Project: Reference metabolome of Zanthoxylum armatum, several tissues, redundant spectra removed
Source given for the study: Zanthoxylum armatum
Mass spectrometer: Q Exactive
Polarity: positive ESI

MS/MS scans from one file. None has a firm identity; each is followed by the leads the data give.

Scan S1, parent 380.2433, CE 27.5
    380.2439 (999) [C21H34NO5+ precursor]
    81.0707 (514) [C6H9+]
    109.1016 (450) [C8H13+]
    149.1327 (400) [C11H17+]
    95.0861 (355) [C7H11+]
    69.0708 (280) [C5H9+]
    205.1953 (253) [C15H25+]
    93.0705 (240) [C7H9+]
    107.0861 (224) [C8H11+]
    135.1172 (187) [C10H15+]
Likely formula C21H33NO5 ([M+H]+, ion C21H34NO5+). Likely class: Prenol lipids. Estimated probability 0.72.

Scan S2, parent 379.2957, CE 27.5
    74.0972 (999) [C4H12N+]
    246.1852 (24)
Ion formula probably C22H39N2O3+. Estimated probability 0.88.
Possible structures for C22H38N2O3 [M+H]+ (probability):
  CCN(CC)C1CCCOCCCC(N(CC)CC)Oc2cccc(c2)O1, p=6%
  CCN(CC)C1CCCOCCCC(N(CC)CC)Oc2ccccc2O1, p=4%
  something else, p=90%

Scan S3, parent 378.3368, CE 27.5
    87.0447 (999) [C4H7O2+]
    95.0861 (870) [C7H11+]
    135.1169 (602) [C10H15+]
    107.0860 (590) [C8H11+]
    81.0706 (589) [C6H9+]
    109.1016 (565) [C8H13+]
    121.1015 (565) [C9H13+]
    93.0705 (518) [C7H9+]
    133.1014 (308) [C10H13+]
    191.1794 (303) [C14H23+]
Likely formula C24H40O2 ([M+NH4]+, ion C24H44NO2+). Estimated probability 0.92.

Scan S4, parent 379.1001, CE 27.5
    379.1001 (999) [C16H20NaO9+ precursor]
    335.1105 (261) [C15H20NaO7+ loss of CO2]
    91.0550 (68) [C7H7+]
    293.0995 (29) [C13H18NaO6+ loss of C3H2O3]
    271.0421 (20)
    58.0660 (17)
    70.0660 (17)
    121.1015 (15) [C9H13+]
    81.0705 (14) [C6H9+]
    85.0291 (14) [C4H5O2+]
Tentatively O=C(O)CC(=O)OCC1OC(OCc2ccccc2)C(O)C(O)C1O or a related isomer (C16H20O9, [M+Na]+). Estimated probability 0.51.
Possible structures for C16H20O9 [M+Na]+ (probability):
  O=C(O)CC(=O)OCC1OC(OCc2ccccc2)C(O)C(O)C1O, p=51%
  something else, p=49%

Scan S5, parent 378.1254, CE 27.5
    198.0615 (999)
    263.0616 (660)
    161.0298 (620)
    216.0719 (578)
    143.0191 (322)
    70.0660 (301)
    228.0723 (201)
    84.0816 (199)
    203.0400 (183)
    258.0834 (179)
Precursor loses C6H10O5 to 216.0719, C6H12O6 to 198.0615.

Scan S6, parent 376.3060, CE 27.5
    79.0550 (999) [C6H7+]
    145.0496 (899) [C6H9O4+]
    70.0660 (886) [C4H8N+]
    67.0550 (847) [C5H7+]
    161.1329 (609) [C12H17+]
    153.0184 (598)
    95.0861 (520) [C7H11+]
    130.9614 (515)
    57.0343 (504) [C3H5O+]
    241.7349 (502)
Ion formula probably C20H42NO5+. Estimated probability 0.83.
Possible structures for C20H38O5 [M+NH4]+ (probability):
  13,14-dihydro Prostaglandin F1-alpha, CCCCCC(O)CCC1C(O)CC(O)C1CCCCCCC(=O)O, p=11%
  something else, p=89%

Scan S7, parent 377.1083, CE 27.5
    129.0549 (999) [C6H9O3+]
    85.0291 (216) [C4H5O2+]
    127.0392 (165) [C6H7O3+]
    69.0343 (111) [C4H5O+]
    109.0289 (95) [C6H5O2+]
    81.0342 (94) [C5H5O+]
    87.0083 (75) [C3H3O3+]
    97.0290 (75) [C5H5O2+]
    101.0603 (75) [C5H9O2+]
    57.0344 (70) [C3H5O+]
Tentatively Furaneol 4-(6-malonylglucoside), CC1=C(OC2OC(COC(=O)CC(=O)O)C(O)C(O)C2O)C(=O)C(C)O1 or a related isomer (C15H20O11, [M+H]+). Estimated probability 0.51.
Possible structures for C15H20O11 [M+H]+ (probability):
  Furaneol 4-(6-malonylglucoside), CC1=C(OC2OC(COC(=O)CC(=O)O)C(O)C(O)C2O)C(=O)C(C)O1, p=51%
  CC1=C(OC2OC(COC(=O)CC(=O)O)C(O)C(O)C2O)OC(C)C1=O, p=5%
  something else, p=44%

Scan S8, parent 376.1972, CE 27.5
    130.0865 (999) [C6H12NO2+]
    84.0815 (741) [C5H10N+]
    376.1970 (228) [C17H30NO8+ precursor]
    85.0291 (203) [C4H5O2+]
    69.0344 (90) [C4H5O+]
    97.0290 (84) [C5H5O2+]
    163.0393 (76) [C9H7O3+]
    98.9758 (63)
    127.0392 (61) [C6H7O3+]
    145.0494 (54) [C6H9O4+]
Ion formula probably C17H30NO8+. Estimated probability 0.80.
Possible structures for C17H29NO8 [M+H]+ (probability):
  COCCN(CCOC)C(=O)C(O)C(C)(C)COC(=O)C=CC(=O)OC, p=6%
  CC(C)C(CC(=O)NC1C(=O)OC(C)C1C)OC1OCC(O)C(O)C1O (in silico), p=5%
  something else, p=89%

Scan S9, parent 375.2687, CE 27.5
    105.0704 (999) [C8H9+]
    93.0706 (797) [C7H9+]
    119.0860 (694) [C9H11+]
    121.1015 (674) [C9H13+]
    145.1015 (597) [C11H13+]
    91.0549 (524) [C7H7+]
    131.0858 (521) [C10H11+]
    107.0861 (507) [C8H11+]
    157.1017 (452) [C12H13+]
    95.0862 (431) [C7H11+]
Ion formula probably C27H35O+. Estimated probability 0.74.
Possible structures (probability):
  3-hydroxy-10'-apo-alpha-carotenal, CC(C=CC=O)=CC=CC=C(C)C=CC=C(C)C=CC1C(C)=CC(O)CC1(C)C as [M+H-H2O]+, p=13%
  CC(C=CC=O)=CC=CC=C(C)C=CC=C(C)C=CC1C(C)=CC=CC1(C)C as [M+H]+ (in silico), p=9%
  something else, p=78%

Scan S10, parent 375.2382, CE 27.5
    177.1641 (999) [C13H21+]
    151.0393 (963) [C8H7O3+]
    213.0760 (826)
    137.0600 (652) [C8H9O2+]
    203.0705 (405) [C12H11O3+]
    121.1015 (404) [C9H13+]
    213.1851 (359) [C13H25O2+]
    330.1054 (287)
    95.0861 (273) [C7H11+]
    107.0860 (248) [C8H11+]
Likely formula C19H34O7 ([M+H]+, ion C19H35O7+). Estimated probability 0.82.
Possible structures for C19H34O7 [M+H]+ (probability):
  CC1=C(CCC(C)OC2OC(CO)C(O)C(O)C2O)C(C)(C)CC(O)C1, p=15%
  Tsangane L 3-glucoside, CC1=C(CCC(C)O)C(C)(C)CC(OC2OC(CO)C(O)C(O)C2O)C1, p=6%
  CC(CCC1C(C)CC(=O)CC1(C)C)OC1OC(CO)C(O)C(O)C1O, p=5%
  something else, p=74%

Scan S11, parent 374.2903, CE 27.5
    100.1127 (999) [C6H14N+]
    310.7585 (465)
    182.1545 (369) [C11H20NO+]
    55.0551 (329) [C4H7+]
    69.9335 (314)
    210.1492 (303)
    165.0912 (274) [C10H13O2+]
    137.0598 (251) [C8H9O2+]
    70.0660 (229) [C4H8N+]
    151.0391 (216) [C8H7O3+]
Ion formula probably C20H40NO5+. Estimated probability 0.73.
Possible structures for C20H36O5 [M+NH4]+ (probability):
  PGF1alpha (LMFA03010137), CCCCCC(O)C=CC1C(O)CC(O)C1CCCCCCC(=O)O, p=26%
  13,14-dihydro Prostaglandin E1, CCCCCC(O)CCC1C(O)CC(=O)C1CCCCCCC(=O)O, p=4%
  something else, p=70%

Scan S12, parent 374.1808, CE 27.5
    137.0599 (999) [C8H9O2+]
    85.0292 (85) [C4H5O2+]
    91.0549 (85) [C7H7+]
    222.1126 (65) [C12H16NO3+]
    195.1019 (55) [C11H15O3+]
    97.0290 (45) [C5H5O2+]
    145.0497 (36)
    127.0393 (32)
    123.0444 (28)
    69.0343 (25)
Tentatively Zingerone I(2)-glucopyranoside, COc1cc(CCC(C)=O)ccc1OC1OC(CO)C(O)C(O)C1O or a related isomer (C17H24O8, [M+NH4]+). Estimated probability 0.66.
Possible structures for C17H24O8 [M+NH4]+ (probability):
  Zingerone I(2)-glucopyranoside, COc1cc(CCC(C)=O)ccc1OC1OC(CO)C(O)C(O)C1O, p=66%
  something else, p=34%

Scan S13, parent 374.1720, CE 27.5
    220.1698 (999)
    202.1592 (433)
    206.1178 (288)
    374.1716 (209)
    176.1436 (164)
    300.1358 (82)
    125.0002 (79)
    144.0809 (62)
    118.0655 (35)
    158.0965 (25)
Small ions: 144.0809 C10H10N+. Ranked ion formulas (unconfirmed): C19H24N3O5+ (87% of fragment height).

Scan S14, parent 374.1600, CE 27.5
    329.1021 (999) [C18H17O6+ loss of C2H7N]
    255.0653 (610) [C15H11O4+]
    374.1592 (261) [C20H24NO6+ precursor]
    314.0785 (159) [C17H14O6+•]
    127.0393 (142) [C6H7O3+]
    85.0302 (136)
    145.0495 (88) [C6H9O4+]
    58.0668 (69)
    97.0301 (69)
    87.0094 (65)
Ion formula probably C20H24NO6+. Estimated probability 0.83.

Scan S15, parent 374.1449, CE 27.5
    91.0549 (999) [C7H7+]
    85.0292 (434) [C4H5O2+]
    127.0394 (373) [C6H7O3+]
    105.0188 (334) [C3H5O4+]
    87.0084 (204) [C3H3O3+]
    145.0497 (165) [C6H9O4+]
    69.0344 (134) [C4H5O+]
    97.0291 (128) [C5H5O2+]
    109.0291 (122) [C6H5O2+]
    81.0342 (108) [C5H5O+]
Tentatively O=C(O)CC(=O)OCC1OC(OCc2ccccc2)C(O)C(O)C1O or a related isomer (C16H20O9, [M+NH4]+). Likely class: Organooxygen compounds. Estimated probability 0.56.
Possible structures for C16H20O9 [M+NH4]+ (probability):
  O=C(O)CC(=O)OCC1OC(OCc2ccccc2)C(O)C(O)C1O, p=56%
  something else, p=44%
